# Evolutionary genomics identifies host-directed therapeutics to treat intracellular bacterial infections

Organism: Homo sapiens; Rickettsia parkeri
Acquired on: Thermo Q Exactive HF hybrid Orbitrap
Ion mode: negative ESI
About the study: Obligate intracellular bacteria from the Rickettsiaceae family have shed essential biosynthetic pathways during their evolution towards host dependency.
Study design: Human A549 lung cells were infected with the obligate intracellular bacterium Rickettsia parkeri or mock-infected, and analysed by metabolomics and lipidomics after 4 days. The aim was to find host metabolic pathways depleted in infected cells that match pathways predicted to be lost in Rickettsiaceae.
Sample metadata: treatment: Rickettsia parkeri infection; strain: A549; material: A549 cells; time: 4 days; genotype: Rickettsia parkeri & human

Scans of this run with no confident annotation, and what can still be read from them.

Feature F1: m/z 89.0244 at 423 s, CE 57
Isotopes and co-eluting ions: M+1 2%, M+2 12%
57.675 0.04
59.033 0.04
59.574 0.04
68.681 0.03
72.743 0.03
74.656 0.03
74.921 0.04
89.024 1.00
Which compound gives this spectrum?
The ion is C3H5O3-. This scan alone may not settle the call.

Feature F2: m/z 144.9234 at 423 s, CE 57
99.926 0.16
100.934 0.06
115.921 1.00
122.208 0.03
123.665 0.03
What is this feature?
Probably not a sample metabolite as such: iron adduct ion, FeC2HO4-. Estimated probability 0.96.

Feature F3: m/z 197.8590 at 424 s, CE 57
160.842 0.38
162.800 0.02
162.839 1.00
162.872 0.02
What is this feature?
Reads as inorganic or metal-containing ion. This scan alone may not settle the call. Estimated probability 0.78. The spectrum may be mixed.

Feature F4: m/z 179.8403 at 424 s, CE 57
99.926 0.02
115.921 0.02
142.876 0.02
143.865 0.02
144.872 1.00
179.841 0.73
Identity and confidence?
Reads as inorganic or metal-containing ion. This scan alone may not settle the call. Estimated probability 0.64.

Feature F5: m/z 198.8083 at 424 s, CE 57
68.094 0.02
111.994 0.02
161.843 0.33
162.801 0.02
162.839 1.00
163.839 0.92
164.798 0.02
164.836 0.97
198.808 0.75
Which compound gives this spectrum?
Reads as inorganic or metal-containing ion. Estimated probability 0.80.

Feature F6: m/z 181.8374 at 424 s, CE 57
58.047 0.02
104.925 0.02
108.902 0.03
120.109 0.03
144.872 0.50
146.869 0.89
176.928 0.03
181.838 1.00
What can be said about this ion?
Reads as inorganic or metal-containing ion. This scan alone may not settle the call. Estimated probability 0.77.

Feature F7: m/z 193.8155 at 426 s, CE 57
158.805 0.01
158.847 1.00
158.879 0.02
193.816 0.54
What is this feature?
Reads as inorganic or metal-containing ion. This scan alone may not settle the call. Estimated probability 0.78.

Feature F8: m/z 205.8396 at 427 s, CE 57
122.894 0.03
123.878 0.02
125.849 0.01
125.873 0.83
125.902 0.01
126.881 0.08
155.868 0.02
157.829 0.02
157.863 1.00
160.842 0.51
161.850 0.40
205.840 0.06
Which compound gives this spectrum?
Reads as inorganic or metal-containing ion. Estimated probability 0.80.
